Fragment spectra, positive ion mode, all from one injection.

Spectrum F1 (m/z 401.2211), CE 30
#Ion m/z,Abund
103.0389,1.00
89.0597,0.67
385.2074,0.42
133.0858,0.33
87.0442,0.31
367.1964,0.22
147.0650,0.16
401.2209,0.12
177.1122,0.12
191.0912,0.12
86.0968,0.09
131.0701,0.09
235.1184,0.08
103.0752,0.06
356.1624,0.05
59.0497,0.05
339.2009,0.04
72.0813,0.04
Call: Best ion formula, uncertain: C16H34NO10+. What was isolated is the M+1 isotope of that ion. (p = 0.60). Eluted at 343 s.

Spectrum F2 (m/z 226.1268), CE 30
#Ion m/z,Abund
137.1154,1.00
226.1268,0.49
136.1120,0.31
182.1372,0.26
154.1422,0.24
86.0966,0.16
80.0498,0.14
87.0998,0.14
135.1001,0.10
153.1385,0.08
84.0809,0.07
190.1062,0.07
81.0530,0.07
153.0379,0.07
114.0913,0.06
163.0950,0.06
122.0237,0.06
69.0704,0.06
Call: The ion is C11H17N2O3+. What was isolated is the M+1 isotope of that ion. Eluted at 339 s.

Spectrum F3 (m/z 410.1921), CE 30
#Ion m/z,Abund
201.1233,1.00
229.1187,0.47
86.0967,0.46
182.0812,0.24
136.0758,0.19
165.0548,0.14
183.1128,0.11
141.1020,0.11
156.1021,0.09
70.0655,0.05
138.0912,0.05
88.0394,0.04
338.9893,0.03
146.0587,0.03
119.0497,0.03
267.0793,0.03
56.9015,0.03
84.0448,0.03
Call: Tentatively Asp-Ile-Tyr, CCC(C)C(NC(=O)C(N)CC(=O)O)C(=O)NC(Cc1ccc(O)cc1)C(=O)O or a related isomer (C19H27N3O7, [M+H]+). Class: Polypeptides. (p = 0.52). Eluted at 344 s.
Peaks:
- 229.1187 C10H17N2O4+ (loss of C9H11NO3)
- 201.1233 C9H17N2O3+
- 183.1128 C9H15N2O2+
- 182.0812 C9H12NO3+
- 165.0548 C9H9O3+
- 156.1021 C8H14NO2+
- 141.1020 C7H13N2O+
- 138.0912 C8H12NO+
- 136.0758 C8H10NO+
- 86.0967 C5H12N+
- 70.0655 C4H8N+
Candidates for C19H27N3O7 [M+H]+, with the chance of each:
- Asp-Ile-Tyr, CCC(C)C(NC(=O)C(N)CC(=O)O)C(=O)NC(Cc1ccc(O)cc1)C(=O)O: 32%
- Asp-Leu-Tyr, CC(C)CC(NC(=O)C(N)CC(=O)O)C(=O)NC(Cc1ccc(O)cc1)C(=O)O: 8%
- not listed: 60%

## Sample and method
Mass spectrometer: Thermo Scientific Q Exactive Plus
Repository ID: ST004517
